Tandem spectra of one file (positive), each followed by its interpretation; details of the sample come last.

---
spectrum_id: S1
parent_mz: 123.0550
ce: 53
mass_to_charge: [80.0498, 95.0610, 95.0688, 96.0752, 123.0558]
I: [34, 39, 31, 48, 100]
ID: Likely formula C6H6N2O ([M+H]+, ion C6H7N2O+). The spectrum may be mixed. It comes off at 30.7 min.

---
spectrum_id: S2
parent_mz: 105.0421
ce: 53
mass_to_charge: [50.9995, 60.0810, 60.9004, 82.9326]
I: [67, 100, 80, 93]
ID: Ion formula C4H6N2Na+; adduct and structure open. Another ion of the same compound would help confirm this. Much of the strong signal is not assigned to this ion. It comes off at 30.7 min.

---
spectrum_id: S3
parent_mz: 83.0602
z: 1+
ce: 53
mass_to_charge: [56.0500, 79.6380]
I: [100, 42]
assignment: ["C3H6N+ loss of HCN", null]
ID: Likely formula C4H6N2 ([M+H]+, ion C4H7N2+). A better scan would help confirm this. It comes off at 30.7 min.
Ranked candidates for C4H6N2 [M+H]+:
- Fomepizole, Cc1cn[nH]c1 0.37
- 1-Methylimidazole, Cn1ccnc1 0.10
- 4-methylimidazole, Cc1cnc[nH]1 0.05
- none of these 0.48

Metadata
Organism or sample type: Rattus norvegicus
Instrument: Thermo Q Exactive Orbitrap
This injection: material: serum; treatment: vehicle (saline); health: control (group housed); time: 3 weeks treatment; group: Control
Dataset: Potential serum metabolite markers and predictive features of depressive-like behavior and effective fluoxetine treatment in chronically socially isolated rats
